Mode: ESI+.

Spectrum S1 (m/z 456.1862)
109.0651	279	C7H9O+
123.0806	241	C8H11O+
135.0804	248	C9H11O+
161.0961	254	C11H13O+
171.1165	250	C13H15+
173.0960	239	C12H13O+
181.0858	246	C10H13O3+
241.1232	268	C16H17O2+
243.1376	251	C16H19O2+
255.1388	297	C17H19O2+
265.1040	311
283.1324	266	C18H19O3+
287.1281	280	C17H19O4+
301.1428	313	C18H21O4+
311.1270	264	C19H19O4+
315.1222	285	C18H19O5+
315.1585	298	C19H23O4+
325.1432	357	C20H21O4+
329.1377	411	C19H21O5+
333.1697	269	C19H25O5+
343.1173	262	C19H19O6+
343.1544	574	C20H23O5+
357.1698	271
361.1266	274
361.1651	576	C20H25O6+ (loss of CH5NO4)
371.1493	308
375.1422	281
375.1811	461
379.1328	261
379.1803	287
389.1602	485
393.1978	261
403.1740	483
407.1744	481
421.1880	999
439.2048	249
Assignment: Best ion formula, uncertain: C21H30NO10+. (p = 0.54). RT = 6.7 min

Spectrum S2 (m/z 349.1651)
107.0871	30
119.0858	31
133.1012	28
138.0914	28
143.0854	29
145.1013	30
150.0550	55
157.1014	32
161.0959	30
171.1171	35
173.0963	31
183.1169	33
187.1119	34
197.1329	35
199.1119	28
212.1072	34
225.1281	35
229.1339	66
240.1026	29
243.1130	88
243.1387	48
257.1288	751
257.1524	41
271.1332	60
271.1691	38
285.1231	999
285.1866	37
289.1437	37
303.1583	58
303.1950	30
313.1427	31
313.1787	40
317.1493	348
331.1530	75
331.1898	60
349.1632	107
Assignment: Best ion formula, uncertain: C19H25O6+. Much of the strong signal is not assigned to this ion. RT = 7.0 min

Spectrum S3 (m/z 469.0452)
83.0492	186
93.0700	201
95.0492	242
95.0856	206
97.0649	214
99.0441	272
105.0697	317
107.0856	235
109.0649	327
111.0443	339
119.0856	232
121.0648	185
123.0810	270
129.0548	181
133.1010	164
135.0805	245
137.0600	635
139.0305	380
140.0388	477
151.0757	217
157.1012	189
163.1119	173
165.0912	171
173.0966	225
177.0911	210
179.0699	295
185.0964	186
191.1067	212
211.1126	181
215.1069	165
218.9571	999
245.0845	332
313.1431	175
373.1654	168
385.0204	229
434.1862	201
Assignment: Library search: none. No confident formula. Fragments with one fitting formula: 163.1119 C11H15O+, 157.1012 C12H13+, 151.0757 C9H11O2+, 137.0600 C8H9O2+, 135.0805 C9H11O+, 133.1010 C10H13+, 129.0548 C6H9O3+, 123.0810 C8H11O+, 121.0648 C8H9O+, 119.0856 C9H11+, 111.0443 C6H7O2+, 109.0649 C7H9O+, 107.0856 C8H11+, 105.0697 C8H9+, 99.0441 C5H7O2+, 97.0649 C6H9O+, 95.0856 C7H11+, 95.0492 C6H7O+, 93.0700 C7H9+, 83.0492 C5H7O+. RT = 7.0 min

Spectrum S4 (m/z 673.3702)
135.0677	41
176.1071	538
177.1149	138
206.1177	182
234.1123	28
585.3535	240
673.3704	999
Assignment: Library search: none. Formula candidates: C36H53N2O10+ 0.21. RT = 6.9 min

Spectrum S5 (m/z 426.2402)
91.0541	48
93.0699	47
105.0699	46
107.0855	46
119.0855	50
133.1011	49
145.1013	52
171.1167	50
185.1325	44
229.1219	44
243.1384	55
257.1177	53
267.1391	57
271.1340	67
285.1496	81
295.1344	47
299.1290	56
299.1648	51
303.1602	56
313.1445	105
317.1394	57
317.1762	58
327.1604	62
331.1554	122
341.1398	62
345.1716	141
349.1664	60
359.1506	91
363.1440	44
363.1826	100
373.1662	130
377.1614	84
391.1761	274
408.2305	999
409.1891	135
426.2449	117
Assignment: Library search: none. Formula candidates: C22H37NO5P+ 0.80. The first would be C22H36NO5P as [M+H]+. Assuming C22H37NO5P+: main product ions: 408.2305 C22H35NO4P+, 243.1384 C16H19O2+, 229.1219 C15H17O2+, 185.1325 C14H17+, 171.1167 C13H15+, 145.1013 C11H13+, 133.1011 C10H13+, 119.0855 C9H11+, 107.0855 C8H11+, 105.0699 C8H9+, 93.0699 C7H9+, 91.0541 C7H7+. Precursor loses H2O to 408.2305. RT = 6.7 min

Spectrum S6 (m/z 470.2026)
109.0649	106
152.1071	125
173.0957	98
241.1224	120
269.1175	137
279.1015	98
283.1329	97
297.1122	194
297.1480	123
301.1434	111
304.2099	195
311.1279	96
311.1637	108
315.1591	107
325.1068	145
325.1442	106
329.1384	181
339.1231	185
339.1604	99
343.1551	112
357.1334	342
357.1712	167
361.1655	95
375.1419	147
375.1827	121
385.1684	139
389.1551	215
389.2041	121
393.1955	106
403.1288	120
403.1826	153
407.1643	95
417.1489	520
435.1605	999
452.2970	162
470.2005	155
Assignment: Likely formula C22H28O10 ([M+NH4]+, ion C22H32NO10+). RT = 6.9 min

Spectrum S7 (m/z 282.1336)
107.0854	21
119.0856	24
121.0648	20
133.1007	27
148.0755	105	C9H10NO+
151.1120	28
159.1167	32
161.1329	32
175.1115	23
178.0858	47	C10H12NO2+
180.1018	53	C10H14NO2+
187.0760	28
190.0862	999	C11H12NO2+ (loss of C3H8O3)
191.1433	57	C13H19O+ (loss of CHNO4)
193.1223	49	C12H17O2+ (loss of C2H3NO3)
193.1587	28
201.1279	27
204.1077	22
205.0860	23
208.0967	83	C11H14NO3+ (loss of C3H6O2)
218.0812	327	C12H12NO3+ (loss of C2H8O2)
219.1383	51
222.1129	36
236.1358	21
236.1646	148
247.1329	464
250.1077	86	C13H16NO4+ (loss of CH4O)
250.1418	40
264.1281	22
264.1602	55
265.1431	131
282.1355	73	C14H20NO5+ precursor
Assignment: Likely formula C14H19NO5 ([M+H]+, ion C14H20NO5+). (p = 0.89). RT = 6.5 min

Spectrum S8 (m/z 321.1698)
107.0857	263	C8H11+
109.0647	229	C7H9O+
119.0856	309	C9H11+
133.1012	261	C10H13+
145.1011	324	C11H13+
149.0962	231	C10H13O+
157.1011	322	C12H13+
159.0804	263	C11H11O+
159.1167	264	C12H15+
161.0958	231	C11H13O+
171.1169	282	C13H15+
173.0963	300	C12H13O+
173.1327	296	C13H17+
175.1117	272	C12H15O+
187.1116	309	C13H15O+
199.1119	241	C14H15O+
201.0904	327	C13H13O2+
201.1274	288	C14H17O+
203.1065	228	C13H15O2+
215.1069	445	C14H15O2+
215.1426	330	C15H19O+
217.1225	226	C14H17O2+
229.1223	380	C15H17O2+ (loss of C3H8O3)
243.1013	275	C15H15O3+ (loss of C3H10O2)
243.1380	479	C16H19O2+ (loss of C2H6O3)
245.1305	509
247.1326	247	C15H19O3+ (loss of C3H6O2)
257.1536	390	C17H21O2+ (loss of CH2O2 + H2O)
261.1107	257
261.1486	427	C16H21O3+ (loss of C2H4O2)
275.1280	268	C16H19O4+ (loss of C2H6O)
275.1642	437	C17H23O3+ (loss of CH2O2)
285.1484	424	C18H21O3+ (loss of 2 H2O)
303.1230	251
303.1591	811	C18H23O4+ (loss of H2O)
321.1700	999	C18H25O5+ precursor
Assignment: Likely formula C18H24O5 ([M+H]+, ion C18H25O5+). (p = 0.71). RT = 6.5 min

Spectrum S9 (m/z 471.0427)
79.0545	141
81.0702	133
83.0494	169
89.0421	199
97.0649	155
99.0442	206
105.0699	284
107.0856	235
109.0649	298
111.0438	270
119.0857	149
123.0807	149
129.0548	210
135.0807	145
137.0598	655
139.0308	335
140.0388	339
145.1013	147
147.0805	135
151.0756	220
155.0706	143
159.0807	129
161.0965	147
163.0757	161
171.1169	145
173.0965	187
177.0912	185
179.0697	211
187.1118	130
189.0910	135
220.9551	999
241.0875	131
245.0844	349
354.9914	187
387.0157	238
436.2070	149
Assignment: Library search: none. No confident formula. Fragments with one fitting formula: 171.1169 C13H15+, 155.0706 C8H11O3+, 151.0756 C9H11O2+, 145.1013 C11H13+, 135.0807 C9H11O+, 129.0548 C6H9O3+, 123.0807 C8H11O+, 119.0857 C9H11+, 111.0438 C6H7O2+, 109.0649 C7H9O+, 107.0856 C8H11+, 105.0699 C8H9+, 99.0442 C5H7O2+, 97.0649 C6H9O+, 83.0494 C5H7O+, 81.0702 C6H9+, 79.0545 C6H7+. RT = 7.0 min

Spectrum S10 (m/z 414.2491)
83.0493	416	C5H7O+
93.0699	138	C7H9+
95.0492	317	C6H7O+
95.0855	286	C7H11+
97.0649	169	C6H9O+
107.0856	180	C8H11+
109.0649	299	C7H9O+
121.1012	184	C9H13+
123.0805	233	C8H11O+
125.0598	377	C7H9O2+
137.0960	220	C9H13O+
139.1118	212	C9H15O+
140.1071	163	C8H14NO+
143.0703	436	C7H11O3+
161.0962	179	C11H13O+
163.1118	141	C11H15O+
165.0910	585	C10H13O2+
179.1071	154	C11H15O2+
183.1017	999	C10H15O3+
201.1122	331	C10H17O4+
207.1015	191	C12H15O3+
214.1434	232	C11H20NO3+
255.1381	141
273.1486	184
285.1843	208	C19H25O2+
287.1281	160
301.1432	305	C18H21O4+
303.1956	161	C19H27O3+
319.1542	255	C18H23O5+ (loss of C3H13NO2)
329.1383	148
333.1699	245	C19H25O5+ (loss of C2H11NO2)
347.1496	229
351.1813	154	C19H27O6+ (loss of C2H9NO)
361.1651	184
365.1599	205
379.1763	356
Assignment: Likely formula C21H35NO7 ([M+H]+, ion C21H36NO7+). (p = 0.87). RT = 7.0 min

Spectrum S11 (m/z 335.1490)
109.0650	273	C7H9O+
119.0855	290	C9H11+
133.1013	258	C10H13+
143.0858	271	C11H11+
145.1014	296	C11H13+
157.1014	335	C12H13+
159.0803	268	C11H11O+
159.1174	315	C12H15+
161.0961	275	C11H13O+
169.1014	234	C13H13+
171.1166	379	C13H15+
173.0959	371	C12H13O+
183.1170	370	C14H15+
185.1321	249	C14H17+
187.1117	426	C13H15O+
201.0912	290	C13H13O2+
201.1276	358	C14H17O+
211.1119	316	C15H15O+
215.1069	484	C14H15O2+
215.1427	293	C15H19O+
229.1224	549	C15H17O2+
243.1007	303	C15H15O3+ (loss of C3H8O3)
243.1379	516	C16H19O2+ (loss of C2H4O4)
257.1172	481	C16H17O3+ (loss of C2H6O3)
257.1537	405	C17H21O2+ (loss of CH2O4)
271.1331	337	C17H19O3+ (loss of CH2O2 + H2O)
271.1691	405
275.1283	411	C16H19O4+ (loss of C2H4O2)
289.1436	528	C17H21O4+ (loss of CH2O2)
289.1794	299
299.1282	263	C18H19O4+ (loss of 2 H2O)
299.1644	349
303.1252	237
317.1387	611	C18H21O5+ (loss of H2O)
317.1749	734
335.1484	999	C18H23O6+ precursor
Assignment: Likely formula C18H22O6 ([M+H]+, ion C18H23O6+). (p = 0.73). RT = 6.7 min

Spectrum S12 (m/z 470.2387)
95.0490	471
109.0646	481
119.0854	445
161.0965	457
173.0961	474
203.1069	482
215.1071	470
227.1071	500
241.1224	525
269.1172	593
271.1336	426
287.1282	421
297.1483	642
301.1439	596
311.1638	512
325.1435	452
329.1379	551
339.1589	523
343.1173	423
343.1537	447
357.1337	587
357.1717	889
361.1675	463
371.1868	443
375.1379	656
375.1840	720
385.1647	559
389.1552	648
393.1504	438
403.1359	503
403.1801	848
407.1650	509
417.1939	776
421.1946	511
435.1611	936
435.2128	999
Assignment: Ion formula C23H36NO9+; adduct and structure open. This scan alone may not settle the call. RT = 6.8 min

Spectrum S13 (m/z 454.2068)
107.0858	371	C8H11+
119.0860	339	C9H11+
199.1122	323	C14H15O+
229.1223	312	C15H17O2+
253.1230	400
267.1386	301
271.1332	382	C17H19O3+
281.1191	405
281.1506	339
297.1487	294	C19H21O3+
299.1272	352
313.1433	525	C19H21O4+
313.1790	318	C20H25O3+
327.1589	393	C20H23O4+
331.1537	299	C19H23O5+
341.1382	618	C20H21O5+
341.1752	413	C21H25O4+
345.1326	345	C19H21O6+
345.1707	297	C20H25O5+
355.1591	333
355.1890	389
359.1488	702	C20H23O6+ (loss of C2H9NO3)
359.1863	328	C21H27O5+ (loss of CH5NO4)
373.1632	809	C21H25O6+ (loss of CH7NO3)
373.2029	409
377.1586	408	C20H25O7+ (loss of C2H7NO2)
383.1878	297
387.1403	535
387.1903	310	C18H29NO8+•
391.1728	625
401.1577	486
401.2033	688	C19H31NO8+•
405.1503	582
419.1620	999
419.2091	799
437.1768	821
Assignment: Ion formula C22H32NO9+; adduct and structure open. This scan alone may not settle the call. (p = 0.98). RT = 6.7 min

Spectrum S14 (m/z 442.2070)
93.0700	246	C7H9+
185.0961	239	C13H13O+
215.1070	269	C14H15O2+
227.1068	277	C15H15O2+
229.1225	250	C15H17O2+
231.1019	273	C14H15O3+
241.1223	308	C16H17O2+
245.1173	279	C15H17O3+
259.1329	327	C16H19O3+
269.1169	376
273.1125	242
283.1326	377	C18H19O3+
287.1275	405
301.1429	525	C18H21O4+
305.1380	257	C17H21O5+
311.1270	301	C19H19O4+
315.1220	328	C18H19O5+
315.1586	269	C19H23O4+
319.1538	302	C18H23O5+
329.1379	576	C19H21O5+
333.1327	307	C18H21O6+
333.1703	259	C19H25O5+
343.1541	362	C20H23O5+ (loss of CH9NO4)
347.1492	592	C19H23O6+ (loss of C2H9NO3)
357.1327	396	C20H21O6+ (loss of CH11NO3)
361.1649	509	C20H25O6+ (loss of CH7NO3)
365.1593	411	C19H25O7+ (loss of C2H7NO2)
375.1439	702	C20H23O7+ (loss of CH9NO2)
379.1338	314
379.1779	494
389.1548	594
389.2056	342	C18H31NO8+•
393.1545	489	C20H25O8+ (loss of CH7NO)
407.1683	999
407.2100	297
425.1824	444	C21H29O9+ (loss of NH3)
Assignment: Ion formula C21H32NO9+; adduct and structure open. (p = 1.00). RT = 6.5 min

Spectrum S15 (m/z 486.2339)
81.0701	349	C6H9+
95.0493	534	C6H7O+
97.0648	367	C6H9O+
107.0854	477	C8H11+
109.0646	401	C7H9O+
119.0854	390	C9H11+
135.0804	345	C9H11O+
153.0546	357	C8H9O3+
159.0805	370	C11H11O+
167.0702	374	C9H11O3+
173.0955	434	C12H13O+
175.0752	387	C11H11O2+
177.0910	352	C11H13O2+
189.0911	478	C12H13O2+
199.1121	350	C14H15O+
205.0862	346	C12H13O3+
257.1176	344	C16H17O3+
281.1169	388
299.1280	345
313.1434	613
327.1594	599	C20H23O4+
331.1541	405
341.1377	495	C20H21O5+
345.1702	397	C20H25O5+
355.1542	573	C21H23O5+
359.1451	437
373.1649	725	C21H25O6+
377.1602	383	C20H25O7+
387.1830	398
391.1791	621
401.1573	534
405.1952	503
419.1728	616
433.1846	826	C23H29O8+ (loss of 2 H2O + NH3)
437.1883	575
451.2018	999
Assignment: Likely formula C23H32O10 ([M+NH4]+, ion C23H36NO10+). (p = 0.92). RT = 6.7 min

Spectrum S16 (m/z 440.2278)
161.0963	267	C11H13O+
171.1170	306	C13H15+
229.1230	265	C15H17O2+
257.1178	318
271.1328	304
281.1530	265	C19H21O2+
285.1126	300
285.1479	342
299.1273	298
299.1637	384	C19H23O3+
309.1479	267	C20H21O3+
313.1428	304	C19H21O4+
317.1383	322
327.1224	320	C19H19O5+
327.1593	620	C20H23O4+
331.1534	271	C19H23O5+
341.1752	420	C21H25O4+ (loss of CH9NO4)
345.1324	372	C19H21O6+ (loss of C3H13NO2)
345.1702	610	C20H25O5+ (loss of C2H9NO3)
355.1549	314	C21H23O5+ (loss of CH11NO3)
359.1480	288	C20H23O6+ (loss of C2H11NO2)
359.1861	518	C21H27O5+ (loss of CH7NO3)
363.1428	337	C19H23O7+ (loss of C3H11NO)
369.1690	300	C22H25O5+ (loss of H9NO3)
373.1265	279
373.1653	545	C21H25O6+ (loss of CH9NO2)
377.1557	320
377.2006	356
387.1802	864	C22H27O6+ (loss of 2 H2O + NH3)
391.1314	314
391.1821	308
405.1520	558
405.1971	999
422.1446	598
423.1539	466
423.2037	446
Assignment: Likely formula C22H30O8 ([M+NH4]+, ion C22H34NO8+). (p = 0.91). RT = 6.9 min

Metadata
Source given for the study: environmental samples
MS platform: Q Exactive
Preparation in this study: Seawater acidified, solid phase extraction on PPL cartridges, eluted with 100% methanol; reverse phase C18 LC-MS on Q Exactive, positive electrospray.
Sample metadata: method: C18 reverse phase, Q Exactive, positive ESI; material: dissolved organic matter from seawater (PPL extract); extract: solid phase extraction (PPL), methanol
Dataset: Lab ETNP 2017 and 2018
Tags: DOM, marine metabolomes
